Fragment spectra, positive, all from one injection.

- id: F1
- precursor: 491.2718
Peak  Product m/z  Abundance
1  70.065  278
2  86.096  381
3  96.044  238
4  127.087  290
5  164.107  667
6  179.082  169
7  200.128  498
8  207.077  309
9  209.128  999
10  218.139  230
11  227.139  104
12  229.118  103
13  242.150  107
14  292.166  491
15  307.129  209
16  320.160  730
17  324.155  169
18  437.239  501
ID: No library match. No formula scored well. Losses from the precursor: 3 H2O to 437.239. Small ions: 164.107 C10H14NO+, 127.087 C6H11N2O+, 96.044 C5H6NO+, 86.096 C5H12N+, 70.065 C4H8N+. Elutes at 189 s.

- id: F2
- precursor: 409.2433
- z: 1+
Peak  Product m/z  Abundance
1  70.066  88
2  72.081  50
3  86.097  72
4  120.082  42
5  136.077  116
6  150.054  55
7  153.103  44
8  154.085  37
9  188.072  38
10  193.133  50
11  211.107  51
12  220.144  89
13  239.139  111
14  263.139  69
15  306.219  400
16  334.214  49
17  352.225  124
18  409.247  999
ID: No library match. No formula scored well. Small ions: 86.097 C5H12N+, 72.081 C4H10N+, 70.066 C4H8N+. Elutes at 190 s.

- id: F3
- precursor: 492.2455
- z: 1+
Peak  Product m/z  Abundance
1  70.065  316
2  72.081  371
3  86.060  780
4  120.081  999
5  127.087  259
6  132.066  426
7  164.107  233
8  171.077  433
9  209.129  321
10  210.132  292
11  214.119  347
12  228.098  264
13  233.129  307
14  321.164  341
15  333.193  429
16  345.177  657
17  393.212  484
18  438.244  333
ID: Likely formula C23H33N5O7 ([M+H]+, ion C23H34N5O7+). Estimated probability 0.73. Elutes at 190 s.
Ranked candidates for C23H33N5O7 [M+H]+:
- CC(C)C(NC(=O)C(CC(N)=O)NC(=O)C1CC(O)CN1C(=O)C(N)Cc1ccccc1)C(=O)O (in silico) 0.11
- something else 0.89
Annotated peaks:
- 70.065 C4H8N+
- 72.081 C4H10N+
- 86.060 C4H8NO+
- 120.081 C8H10N+
- 127.087 C6H11N2O+
- 132.066 C5H10NO3+
- 164.107 C10H14NO+
- 171.077 C7H11N2O3+
- 209.129 C11H17N2O2+
- 214.119 C9H16N3O3+
- 228.098 C9H14N3O4+
- 233.129 C13H17N2O2+
- 333.193 C17H25N4O3+ (loss of C6H9NO4)
- 345.177 C14H25N4O6+ (loss of C9H9NO)
- 393.212 C19H29N4O5+ (loss of C4H5NO2)

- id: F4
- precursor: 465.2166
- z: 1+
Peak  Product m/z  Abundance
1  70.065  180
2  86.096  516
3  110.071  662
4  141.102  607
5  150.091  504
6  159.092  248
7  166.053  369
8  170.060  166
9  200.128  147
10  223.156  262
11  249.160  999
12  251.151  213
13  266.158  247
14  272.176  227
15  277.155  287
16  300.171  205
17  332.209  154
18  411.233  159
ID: Likely formula C22H32N4O5S ([M+H]+, ion C22H33N4O5S+). Likely class: Polypeptides. This scan alone may not settle the call. Estimated probability 0.91. Elutes at 195 s.
Ranked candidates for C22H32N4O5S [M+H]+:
- CCC(C)C(N)C(=O)NC(Cc1c[nH]c2ccccc12)C(=O)NC(CCS(C)=O)C(=O)O (in silico) 0.16
- something else 0.84
Annotated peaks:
- 70.065 C4H8N+
- 86.096 C5H12N+
- 110.071 C5H8N3+
- 141.102 C7H13N2O+
- 150.091 C9H12NO+
- 159.092 C10H11N2+
- 166.053 C5H12NO3S+
- 200.128 C10H18NO3+
- 223.156 C11H19N4O+
- 249.160 C14H21N2O2+
- 251.151 C12H19N4O2+
- 272.176 C16H22N3O+ (loss of C6H11NO4S)
- 277.155 C15H21N2O3+ (loss of C7H12N2O2S)
- 300.171 C17H22N3O2+ (loss of C5H11NO3S)
- 332.209 C19H28N2O3+•

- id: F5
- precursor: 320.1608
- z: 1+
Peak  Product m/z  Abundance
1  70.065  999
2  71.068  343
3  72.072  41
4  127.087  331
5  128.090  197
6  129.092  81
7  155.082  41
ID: Likely Gly-Pro-Phe, NCC(=O)N1CCCC1C(=O)NC(Cc1ccccc1)C(=O)O or a close isomer (C16H21N3O4, [M+H]+). Likely class: Polypeptides. Estimated probability 0.73. Elutes at 198 s.
Ranked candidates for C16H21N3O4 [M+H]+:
- Gly-Pro-Phe, NCC(=O)N1CCCC1C(=O)NC(Cc1ccccc1)C(=O)O 0.73
- something else 0.27
Annotated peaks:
- 70.065 C4H8N+
- 127.087 C6H11N2O+ (loss of C10H11NO3)
- 155.082 C7H11N2O2+ (loss of C9H11NO2)

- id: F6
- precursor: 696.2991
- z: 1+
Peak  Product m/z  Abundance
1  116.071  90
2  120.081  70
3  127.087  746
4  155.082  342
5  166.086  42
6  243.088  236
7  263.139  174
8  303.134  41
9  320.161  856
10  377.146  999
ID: Likely formula C31H43N7O10 ([M+Na]+, ion C31H43N7NaO10+). This ion alone may not settle the call. Estimated probability 0.79. Elutes at 199 s.
Annotated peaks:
- 116.071 C5H10NO2+
- 120.081 C8H10N+
- 127.087 C6H11N2O+
- 155.082 C7H11N2O2+
- 166.086 C9H12NO2+
- 243.088 C12H11N4O2+
- 263.139 C14H19N2O3+

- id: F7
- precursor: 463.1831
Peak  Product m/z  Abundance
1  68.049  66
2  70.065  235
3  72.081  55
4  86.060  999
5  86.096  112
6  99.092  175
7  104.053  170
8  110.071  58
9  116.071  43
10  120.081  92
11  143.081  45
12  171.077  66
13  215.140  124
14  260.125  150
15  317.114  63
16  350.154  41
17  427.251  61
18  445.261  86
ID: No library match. Candidate ion formulas, none certain: C22H31N4O3S2+ (score 0.17, explains 89%). Small ions: 171.077 C7H11N2O3+, 120.081 C8H10N+, 110.071 C5H8N3+, 99.092 C5H11N2+, 86.096 C5H12N+, 86.060 C4H8NO+, 72.081 C4H10N+, 70.065 C4H8N+, 68.049 C4H6N+. Elutes at 207 s.

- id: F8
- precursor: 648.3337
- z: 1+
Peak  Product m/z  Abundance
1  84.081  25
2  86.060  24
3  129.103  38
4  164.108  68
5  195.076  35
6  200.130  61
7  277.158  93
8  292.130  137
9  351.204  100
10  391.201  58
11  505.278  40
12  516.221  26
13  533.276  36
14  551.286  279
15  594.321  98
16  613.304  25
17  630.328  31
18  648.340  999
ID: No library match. No formula scored well. Small ions: 129.103 C6H13N2O+, 86.060 C4H8NO+, 84.081 C5H10N+. Elutes at 208 s.

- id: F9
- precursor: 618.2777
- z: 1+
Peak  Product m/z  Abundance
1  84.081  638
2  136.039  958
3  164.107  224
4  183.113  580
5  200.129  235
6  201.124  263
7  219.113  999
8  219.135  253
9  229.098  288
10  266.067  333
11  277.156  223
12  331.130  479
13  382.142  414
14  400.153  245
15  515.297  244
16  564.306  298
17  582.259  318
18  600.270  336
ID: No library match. No formula scored well. Small ions: 164.107 C10H14NO+, 84.081 C5H10N+. Elutes at 209 s.

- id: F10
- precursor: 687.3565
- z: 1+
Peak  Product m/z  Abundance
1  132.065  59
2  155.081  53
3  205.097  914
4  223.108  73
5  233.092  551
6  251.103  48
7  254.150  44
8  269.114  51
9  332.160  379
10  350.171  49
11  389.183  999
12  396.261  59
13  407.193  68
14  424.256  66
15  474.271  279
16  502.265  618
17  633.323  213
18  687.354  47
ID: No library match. Candidate ion formulas, none certain: C30H51N6O12+ (score 0.08, explains 100%). Losses from the precursor: 3 H2O to 633.323. Small ions: 155.081 C7H11N2O2+, 132.065 C5H10NO3+. Elutes at 209 s.

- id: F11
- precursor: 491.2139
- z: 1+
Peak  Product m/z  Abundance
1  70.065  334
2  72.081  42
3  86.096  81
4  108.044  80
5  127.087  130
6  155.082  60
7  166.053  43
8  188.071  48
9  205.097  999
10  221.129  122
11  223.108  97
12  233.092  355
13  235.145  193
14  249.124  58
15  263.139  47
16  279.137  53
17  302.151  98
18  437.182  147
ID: Best ion formula, uncertain: C23H31N4O8+. Estimated probability 0.60. Elutes at 214 s.
Annotated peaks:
- 70.065 C4H8N+
- 72.081 C4H10N+
- 86.096 C5H12N+
- 108.044 C6H6NO+
- 127.087 C6H11N2O+
- 155.082 C7H11N2O2+
- 188.071 C11H10NO2+
- 205.097 C11H13N2O2+
- 221.129 C12H17N2O2+
- 223.108 C11H15N2O3+
- 233.092 C12H13N2O3+
- 235.145 C13H19N2O2+
- 249.124 C13H17N2O3+
- 263.139 C14H19N2O3+
- 302.151 C16H20N3O3+ (loss of C7H11NO5)
- 437.182 C23H25N4O5+ (loss of 3 H2O)

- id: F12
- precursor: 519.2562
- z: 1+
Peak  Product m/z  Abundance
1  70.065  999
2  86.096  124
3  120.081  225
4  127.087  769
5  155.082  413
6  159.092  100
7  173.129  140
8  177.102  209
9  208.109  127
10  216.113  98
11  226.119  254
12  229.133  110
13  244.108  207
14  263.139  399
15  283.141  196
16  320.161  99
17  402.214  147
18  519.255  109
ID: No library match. Candidate ion formulas, none certain: C24H35N6O7+ (score 0.14, explains 100%). Small ions: 173.129 C8H17N2O2+, 159.092 C10H11N2+, 155.082 C7H11N2O2+, 127.087 C6H11N2O+, 120.081 C8H10N+, 86.096 C5H12N+, 70.065 C4H8N+. Elutes at 215 s.

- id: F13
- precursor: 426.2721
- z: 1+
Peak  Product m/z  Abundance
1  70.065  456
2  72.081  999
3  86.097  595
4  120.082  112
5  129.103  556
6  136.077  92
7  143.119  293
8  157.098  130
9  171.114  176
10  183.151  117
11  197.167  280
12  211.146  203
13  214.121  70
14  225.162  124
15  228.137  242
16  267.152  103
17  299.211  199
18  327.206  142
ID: Best ion formula, uncertain: C20H36N5O5+. This ion alone may not settle the call. Estimated probability 0.68. Elutes at 216 s.
Annotated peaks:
- 70.065 C4H8N+
- 72.081 C4H10N+
- 86.097 C5H12N+
- 120.082 C8H10N+
- 129.103 C6H13N2O+
- 136.077 C8H10NO+
- 228.137 C13H16N4+•
- 299.211 C19H27N2O+ (loss of CH9N3O4)
- 327.206 C18H25N5O+•

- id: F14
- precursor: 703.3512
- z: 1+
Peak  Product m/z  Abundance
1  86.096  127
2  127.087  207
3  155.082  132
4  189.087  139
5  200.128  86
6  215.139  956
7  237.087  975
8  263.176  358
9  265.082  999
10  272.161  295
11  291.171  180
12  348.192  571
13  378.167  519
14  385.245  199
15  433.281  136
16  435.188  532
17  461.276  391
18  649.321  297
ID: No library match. No formula scored well. Losses from the precursor: 3 H2O to 649.321. Small ions: 155.082 C7H11N2O2+, 127.087 C6H11N2O+, 86.096 C5H12N+. Elutes at 222 s.

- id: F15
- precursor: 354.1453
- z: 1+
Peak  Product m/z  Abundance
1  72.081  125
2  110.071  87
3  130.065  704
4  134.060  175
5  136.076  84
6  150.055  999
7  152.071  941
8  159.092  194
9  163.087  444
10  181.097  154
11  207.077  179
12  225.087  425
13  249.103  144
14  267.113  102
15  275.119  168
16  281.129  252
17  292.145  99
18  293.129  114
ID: Likely formula C19H19N3O4 ([M+H]+, ion C19H20N3O4+). Estimated probability 0.87. Elutes at 223 s.
Ranked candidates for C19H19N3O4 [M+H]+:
- Cc1ncc(CO)c(C2NC(C(=O)O)Cc3c2[nH]c2ccccc32)c1O 0.46
- Cc1ncc(CO)c(C=NC(Cc2c[nH]c3ccccc23)C(=O)O)c1O 0.09
- O=C(O)C1=CC(=CC=NC(Cc2c[nH]c3ccccc23)C(=O)O)CCN1 0.03
- something else 0.42
Annotated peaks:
- 72.081 C4H10N+
- 110.071 C5H8N3+
- 130.065 C9H8N+
- 134.060 C8H8NO+
- 136.076 C8H10NO+
- 150.055 C8H8NO2+
- 152.071 C8H10NO2+
- 159.092 C10H11N2+ (loss of C9H9NO4)
- 163.087 C9H11N2O+ (loss of C10H9NO3)
- 181.097 C9H13N2O2+ (loss of C10H7NO2)
- 207.077 C10H11N2O3+ (loss of C9H9NO)
- 225.087 C10H13N2O4+ (loss of C9H7N)
- 249.103 C16H13N2O+ (loss of C3H7NO3)
- 267.113 C16H15N2O2+ (loss of C3H5NO2)
- 275.119 C18H15N2O+ (loss of CH5NO3)
- 281.129 C17H17N2O2+ (loss of C2H3NO2)
- 292.145 C18H18N3O+ (loss of CH2O3)
- 293.129 C18H17N2O2+ (loss of CH3NO2)

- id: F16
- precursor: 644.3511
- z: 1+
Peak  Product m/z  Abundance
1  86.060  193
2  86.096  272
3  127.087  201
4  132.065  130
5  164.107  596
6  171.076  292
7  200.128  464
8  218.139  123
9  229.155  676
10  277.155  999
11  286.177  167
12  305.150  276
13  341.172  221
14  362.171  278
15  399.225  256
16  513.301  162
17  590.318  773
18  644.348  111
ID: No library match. Candidate ion formulas, none certain: C29H50N5O11+ (score 0.26, explains 100%). Losses from the precursor: 3 H2O to 590.318. Small ions: 171.076 C7H11N2O3+, 164.107 C10H14NO+, 132.065 C5H10NO3+, 127.087 C6H11N2O+, 86.096 C5H12N+, 86.060 C4H8NO+. Elutes at 224 s.

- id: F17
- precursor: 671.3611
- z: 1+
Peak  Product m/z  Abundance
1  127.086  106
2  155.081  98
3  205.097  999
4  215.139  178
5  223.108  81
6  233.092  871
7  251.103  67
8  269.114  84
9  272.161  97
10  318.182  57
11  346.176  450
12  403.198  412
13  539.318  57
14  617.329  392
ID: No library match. No formula scored well. Losses from the precursor: 3 H2O to 617.329. Small ions: 155.081 C7H11N2O2+, 127.086 C6H11N2O+. Elutes at 224 s.

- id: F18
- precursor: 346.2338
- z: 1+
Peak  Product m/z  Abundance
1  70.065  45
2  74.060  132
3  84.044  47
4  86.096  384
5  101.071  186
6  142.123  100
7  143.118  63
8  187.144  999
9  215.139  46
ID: [M+H]+ of C16H31N3O5; a weak lead is Thr-Ile-Leu, CCC(C)C(NC(=O)C(N)C(C)O)C(=O)NC(CC(C)C)C(=O)O or something close to it. Likely class: Polypeptides. Estimated probability 0.51. Elutes at 224 s.
Ranked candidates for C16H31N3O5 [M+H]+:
- Thr-Ile-Leu, CCC(C)C(NC(=O)C(N)C(C)O)C(=O)NC(CC(C)C)C(=O)O 0.09
- Thr-Ile-Ile, CCC(C)C(NC(=O)C(NC(=O)C(N)C(C)O)C(C)CC)C(=O)O 0.05
- Thr-Leu-Leu, CC(C)CC(NC(=O)C(CC(C)C)NC(=O)C(N)C(C)O)C(=O)O 0.05
- Thr-Leu-Ile, CCC(C)C(NC(=O)C(CC(C)C)NC(=O)C(N)C(C)O)C(=O)O 0.04
- something else 0.77
Annotated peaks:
- 70.065 C4H8N+
- 74.060 C3H8NO+
- 84.044 C4H6NO+
- 86.096 C5H12N+
- 101.071 C4H9N2O+
- 142.123 C8H16NO+
- 143.118 C7H15N2O+
- 187.144 C9H19N2O2+ (loss of C7H13NO3)
- 215.139 C10H19N2O3+ (loss of C6H13NO2)

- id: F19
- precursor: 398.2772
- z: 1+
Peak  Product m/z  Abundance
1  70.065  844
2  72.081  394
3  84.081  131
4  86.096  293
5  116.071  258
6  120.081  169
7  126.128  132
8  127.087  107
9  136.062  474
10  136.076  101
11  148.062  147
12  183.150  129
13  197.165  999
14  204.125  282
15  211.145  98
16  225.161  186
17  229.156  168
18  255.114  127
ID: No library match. Candidate ion formulas, none certain: C19H36N5O4+ (score 0.22, explains 96%). Small ions: 148.062 C6H6N5+, 136.076 C8H10NO+, 136.062 C5H6N5+, 127.087 C6H11N2O+, 126.128 C8H16N+, 120.081 C8H10N+, 116.071 C5H10NO2+, 86.096 C5H12N+, 84.081 C5H10N+, 72.081 C4H10N+, 70.065 C4H8N+. Elutes at 227 s.

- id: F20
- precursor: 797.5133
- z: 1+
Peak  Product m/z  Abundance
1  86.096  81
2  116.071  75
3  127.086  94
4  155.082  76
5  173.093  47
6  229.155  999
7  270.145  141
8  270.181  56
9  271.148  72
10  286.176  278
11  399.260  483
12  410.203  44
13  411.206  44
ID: Likely formula C19H34N4O5 ([2M+H]+, ion C38H69N8O10+). This ion alone may not settle the call. Estimated probability 0.80. Elutes at 229 s.
Annotated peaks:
- 86.096 C5H12N+
- 116.071 C5H10NO2+
- 127.086 C6H11N2O+
- 155.082 C7H11N2O2+
- 173.093 C7H13N2O3+
- 229.155 C11H21N2O3+
- 270.181 C13H24N3O3+
- 411.206 C27H27N2O2+

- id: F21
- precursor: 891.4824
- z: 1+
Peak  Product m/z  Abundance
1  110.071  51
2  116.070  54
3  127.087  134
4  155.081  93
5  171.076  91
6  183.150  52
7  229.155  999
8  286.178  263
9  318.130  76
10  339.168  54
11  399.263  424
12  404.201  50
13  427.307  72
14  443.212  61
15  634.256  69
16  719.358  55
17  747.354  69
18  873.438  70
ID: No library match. No formula scored well. Small ions: 171.076 C7H11N2O3+, 155.081 C7H11N2O2+, 127.087 C6H11N2O+, 116.070 C5H10NO2+, 110.071 C5H8N3+. Elutes at 230 s.

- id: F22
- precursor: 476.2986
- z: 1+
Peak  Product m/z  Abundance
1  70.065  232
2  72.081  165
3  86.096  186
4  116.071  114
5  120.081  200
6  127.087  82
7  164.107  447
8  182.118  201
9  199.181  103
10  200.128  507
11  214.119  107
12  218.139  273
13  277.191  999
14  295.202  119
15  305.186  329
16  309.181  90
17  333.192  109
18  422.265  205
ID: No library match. No formula scored well. Losses from the precursor: 3 H2O to 422.265. Small ions: 164.107 C10H14NO+, 127.087 C6H11N2O+, 120.081 C8H10N+, 116.071 C5H10NO2+, 86.096 C5H12N+, 72.081 C4H10N+, 70.065 C4H8N+. Elutes at 231 s.

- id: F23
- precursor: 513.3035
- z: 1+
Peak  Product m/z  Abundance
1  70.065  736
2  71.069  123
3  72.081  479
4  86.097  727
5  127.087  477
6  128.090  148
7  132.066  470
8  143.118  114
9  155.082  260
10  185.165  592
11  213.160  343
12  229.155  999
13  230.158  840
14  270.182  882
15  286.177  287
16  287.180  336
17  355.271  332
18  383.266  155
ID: Best ion formula, uncertain: C23H41N6O7+. Estimated probability 0.60. Elutes at 232 s.
Annotated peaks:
- 70.065 C4H8N+
- 72.081 C4H10N+
- 86.097 C5H12N+
- 127.087 C6H11N2O+
- 132.066 C5H10NO3+
- 143.118 C7H15N2O+
- 155.082 C7H11N2O2+
- 185.165 C10H21N2O+
- 213.160 C11H21N2O2+
- 229.155 C11H21N2O3+
- 270.182 C13H24N3O3+
- 286.177 C13H24N3O4+
- 355.271 C18H35N4O3+ (loss of C5H6N2O4)
- 383.266 C19H35N4O4+ (loss of C4H6N2O3)

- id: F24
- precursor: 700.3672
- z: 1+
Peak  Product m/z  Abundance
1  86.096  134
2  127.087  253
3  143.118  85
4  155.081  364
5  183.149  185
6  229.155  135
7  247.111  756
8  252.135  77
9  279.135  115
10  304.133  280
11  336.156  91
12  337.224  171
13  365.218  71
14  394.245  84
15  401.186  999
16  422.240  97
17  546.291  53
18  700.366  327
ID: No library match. Candidate ion formulas, none certain: C40H48F2N5O4+ (score 0.39, explains 100%); C37H49F3N5O5+ (score 0.14, explains 100%). Small ions: 155.081 C7H11N2O2+, 143.118 C7H15N2O+, 127.087 C6H11N2O+, 86.096 C5H12N+. Elutes at 232 s.

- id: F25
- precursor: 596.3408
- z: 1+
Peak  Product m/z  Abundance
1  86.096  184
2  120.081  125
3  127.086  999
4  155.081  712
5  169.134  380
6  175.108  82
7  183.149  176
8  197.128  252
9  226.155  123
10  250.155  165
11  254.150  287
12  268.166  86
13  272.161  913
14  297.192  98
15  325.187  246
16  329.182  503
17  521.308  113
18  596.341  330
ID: Likely formula C27H45N7O8 ([M+H]+, ion C27H46N7O8+). Estimated probability 0.77. Elutes at 236 s.
Annotated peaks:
- 86.096 C5H12N+
- 120.081 C8H10N+
- 127.086 C6H11N2O+
- 155.081 C7H11N2O2+
- 169.134 C9H17N2O+
- 175.108 C7H15N2O3+
- 183.149 C10H19N2O+
- 197.128 C10H17N2O2+
- 226.155 C11H20N3O2+
- 250.155 C13H20N3O2+
- 254.150 C12H20N3O3+
- 268.166 C13H22N3O3+
- 297.192 C14H25N4O3+
- 325.187 C15H25N4O4+
- 329.182 C14H25N4O5+
- 521.308 C25H41N6O6+ (loss of C2H5NO2)
- 596.341 C27H46N7O8+ precursor

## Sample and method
Source: Burkholderia
MS platform: Orbitrap ID-X
This injection: extract: butanol; method: Orbitrap ID-X LC-MS/MS; medium: 2S4G
Title: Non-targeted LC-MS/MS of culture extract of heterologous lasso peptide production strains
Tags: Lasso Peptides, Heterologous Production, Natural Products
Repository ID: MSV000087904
